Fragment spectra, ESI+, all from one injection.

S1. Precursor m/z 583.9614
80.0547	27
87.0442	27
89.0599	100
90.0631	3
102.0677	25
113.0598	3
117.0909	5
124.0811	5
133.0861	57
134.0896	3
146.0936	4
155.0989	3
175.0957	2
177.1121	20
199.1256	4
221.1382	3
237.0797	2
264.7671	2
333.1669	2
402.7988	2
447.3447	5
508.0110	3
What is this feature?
Fragments with one fitting formula: 133.0861 C6H13O3+, 89.0599 C4H9O2+, 87.0442 C4H7O2+. Commonly read as 133.0861 (polyethylene glycol unit), 89.0599 (polyethylene glycol unit), though other structures fit. RT = 7.2 min

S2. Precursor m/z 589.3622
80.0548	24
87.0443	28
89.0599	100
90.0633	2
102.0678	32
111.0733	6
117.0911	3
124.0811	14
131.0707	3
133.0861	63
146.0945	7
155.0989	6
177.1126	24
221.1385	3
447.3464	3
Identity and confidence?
Fragments with one fitting formula: 133.0861 C6H13O3+, 89.0599 C4H9O2+, 87.0443 C4H7O2+. Commonly read as 133.0861 (polyethylene glycol unit), 89.0599 (polyethylene glycol unit), though other structures fit. RT = 7.2 min

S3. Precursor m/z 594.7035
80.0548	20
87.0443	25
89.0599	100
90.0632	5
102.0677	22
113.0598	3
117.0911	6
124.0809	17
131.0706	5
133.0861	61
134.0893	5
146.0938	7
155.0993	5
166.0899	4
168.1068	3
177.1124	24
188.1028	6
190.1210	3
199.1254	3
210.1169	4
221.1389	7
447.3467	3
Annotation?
Fragments with one fitting formula: 133.0861 C6H13O3+, 117.0911 C6H13O2+, 89.0599 C4H9O2+, 87.0443 C4H7O2+. Commonly read as 133.0861 (polyethylene glycol unit), 89.0599 (polyethylene glycol unit), though other structures fit. RT = 7.4 min

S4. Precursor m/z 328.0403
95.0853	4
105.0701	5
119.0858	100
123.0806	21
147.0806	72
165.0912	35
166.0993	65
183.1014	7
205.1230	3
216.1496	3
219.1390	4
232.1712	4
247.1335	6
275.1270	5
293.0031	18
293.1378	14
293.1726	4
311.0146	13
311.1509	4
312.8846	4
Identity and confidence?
Mass differences fit NH3 to 311.0146, H2O + NH3 to 293.0031. Fragments with one fitting formula: 123.0806 C8H11O+, 119.0858 C9H11+. Tentative formulas, best first: C14H15ClNO4S+ (score 0.44, explains 70%). RT = 7.0 min

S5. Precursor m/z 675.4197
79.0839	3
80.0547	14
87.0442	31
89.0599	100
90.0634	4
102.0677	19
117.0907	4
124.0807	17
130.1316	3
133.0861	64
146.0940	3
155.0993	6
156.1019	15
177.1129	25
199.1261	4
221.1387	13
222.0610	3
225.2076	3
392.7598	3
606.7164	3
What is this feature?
Fragments with one fitting formula: 133.0861 C6H13O3+, 89.0599 C4H9O2+, 87.0442 C4H7O2+. Commonly read as 133.0861 (polyethylene glycol unit), 89.0599 (polyethylene glycol unit), though other structures fit. RT = 7.3 min

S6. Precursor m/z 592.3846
80.0547	1
89.0597	7
102.0677	3
122.0965	6	C8H12N+
133.0861	3
140.1072	69	C8H14NO+
177.1123	1
532.3655	4	C31H50NO6+ (C2H4O2 lost)
574.3749	12	C33H52NO7+ (H2O lost)
592.3854	100	C33H54NO8+ precursor
Best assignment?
Tentative composition C33H54NO8+. A better scan would help confirm this. (p = 0.89). RT = 7.0 min

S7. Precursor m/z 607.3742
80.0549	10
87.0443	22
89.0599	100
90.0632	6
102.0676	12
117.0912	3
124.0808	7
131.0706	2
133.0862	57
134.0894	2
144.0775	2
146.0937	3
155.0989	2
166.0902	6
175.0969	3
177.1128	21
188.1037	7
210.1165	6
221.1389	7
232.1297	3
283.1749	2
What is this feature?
Fragments with one fitting formula: 133.0862 C6H13O3+, 89.0599 C4H9O2+, 87.0443 C4H7O2+. Commonly read as 133.0862 (polyethylene glycol unit), 89.0599 (polyethylene glycol unit), though other structures fit. RT = 6.9 min

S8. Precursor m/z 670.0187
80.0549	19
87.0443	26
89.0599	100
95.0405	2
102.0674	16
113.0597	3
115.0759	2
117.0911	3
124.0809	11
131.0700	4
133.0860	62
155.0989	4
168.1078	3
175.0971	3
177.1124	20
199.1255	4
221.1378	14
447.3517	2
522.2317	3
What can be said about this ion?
Fragments with one fitting formula: 133.0860 C6H13O3+, 89.0599 C4H9O2+, 87.0443 C4H7O2+. Commonly read as 133.0860 (polyethylene glycol unit), 89.0599 (polyethylene glycol unit), though other structures fit. RT = 7.3 min

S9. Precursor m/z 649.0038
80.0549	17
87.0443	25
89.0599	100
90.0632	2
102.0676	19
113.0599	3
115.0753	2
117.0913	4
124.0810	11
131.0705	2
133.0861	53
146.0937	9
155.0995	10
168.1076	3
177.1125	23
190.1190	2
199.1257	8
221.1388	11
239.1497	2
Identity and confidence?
Fragments with one fitting formula: 133.0861 C6H13O3+, 89.0599 C4H9O2+, 87.0443 C4H7O2+. Commonly read as 133.0861 (polyethylene glycol unit), 89.0599 (polyethylene glycol unit), though other structures fit. RT = 7.3 min

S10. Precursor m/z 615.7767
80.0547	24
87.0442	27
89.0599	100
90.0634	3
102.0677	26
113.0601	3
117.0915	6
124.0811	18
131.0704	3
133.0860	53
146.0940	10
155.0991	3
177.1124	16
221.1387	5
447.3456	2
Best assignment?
Fragments with one fitting formula: 133.0860 C6H13O3+, 117.0915 C6H13O2+, 89.0599 C4H9O2+, 87.0442 C4H7O2+. Commonly read as 133.0860 (polyethylene glycol unit), 89.0599 (polyethylene glycol unit), though other structures fit. RT = 7.2 min

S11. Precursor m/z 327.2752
79.8865	3
98.9843	33
115.1554	4
135.0809	4	C9H11O+
147.0478	3
152.1440	15	C10H18N+
170.1541	14	C10H20NO+
174.0559	4
174.9934	7
204.1027	6
210.1953	3
212.1767	28	C11H22N3O+
250.2168	5	C16H28NO+ (CH7N3O lost)
257.8264	4
267.2436	5	C16H31N2O+ (CH4N2O lost)
268.2261	17
293.2237	5
310.2479	6
327.2758	100	C17H35N4O2+ precursor
What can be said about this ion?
Likely formula C17H34N4O2 ([M+H]+, ion C17H35N4O2+). A better scan would help confirm this. (p = 0.88). RT = 7.1 min

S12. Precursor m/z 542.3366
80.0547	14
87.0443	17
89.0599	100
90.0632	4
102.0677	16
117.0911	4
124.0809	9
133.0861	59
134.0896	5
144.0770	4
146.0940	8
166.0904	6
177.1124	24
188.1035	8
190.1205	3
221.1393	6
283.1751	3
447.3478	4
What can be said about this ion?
Fragments with one fitting formula: 133.0861 C6H13O3+, 89.0599 C4H9O2+, 87.0443 C4H7O2+. Commonly read as 133.0861 (polyethylene glycol unit), 89.0599 (polyethylene glycol unit), though other structures fit. RT = 7.0 min

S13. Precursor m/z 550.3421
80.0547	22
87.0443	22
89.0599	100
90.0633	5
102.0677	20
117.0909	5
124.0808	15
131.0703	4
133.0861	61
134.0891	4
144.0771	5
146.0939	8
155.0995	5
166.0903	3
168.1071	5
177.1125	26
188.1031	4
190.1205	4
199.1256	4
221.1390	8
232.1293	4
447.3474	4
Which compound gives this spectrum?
Fragments with one fitting formula: 133.0861 C6H13O3+, 89.0599 C4H9O2+, 87.0443 C4H7O2+. Commonly read as 133.0861 (polyethylene glycol unit), 89.0599 (polyethylene glycol unit), though other structures fit. RT = 7.3 min

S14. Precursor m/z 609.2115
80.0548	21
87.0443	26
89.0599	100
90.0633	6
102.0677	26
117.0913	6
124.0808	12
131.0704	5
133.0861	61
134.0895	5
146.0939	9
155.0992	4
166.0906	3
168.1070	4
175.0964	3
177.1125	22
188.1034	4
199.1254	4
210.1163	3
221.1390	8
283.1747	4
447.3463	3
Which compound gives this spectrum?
Fragments with one fitting formula: 133.0861 C6H13O3+, 117.0913 C6H13O2+, 89.0599 C4H9O2+, 87.0443 C4H7O2+. Commonly read as 133.0861 (polyethylene glycol unit), 89.0599 (polyethylene glycol unit), though other structures fit. RT = 7.4 min

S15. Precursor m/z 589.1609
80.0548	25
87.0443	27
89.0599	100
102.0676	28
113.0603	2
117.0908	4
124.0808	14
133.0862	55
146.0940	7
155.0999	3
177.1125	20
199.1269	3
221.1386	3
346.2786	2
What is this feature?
Fragments with one fitting formula: 133.0862 C6H13O3+, 89.0599 C4H9O2+, 87.0443 C4H7O2+. Commonly read as 133.0862 (polyethylene glycol unit), 89.0599 (polyethylene glycol unit), though other structures fit. RT = 7.2 min

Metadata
Source given for the study: environmental samples
Mass spectrometer: Q-Exactive
Preparation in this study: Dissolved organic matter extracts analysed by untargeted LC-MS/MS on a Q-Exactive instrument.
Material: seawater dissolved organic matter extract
Method: Q-Exactive LC-MS/MS
Dataset: DOM Scripps Pier - 02162016
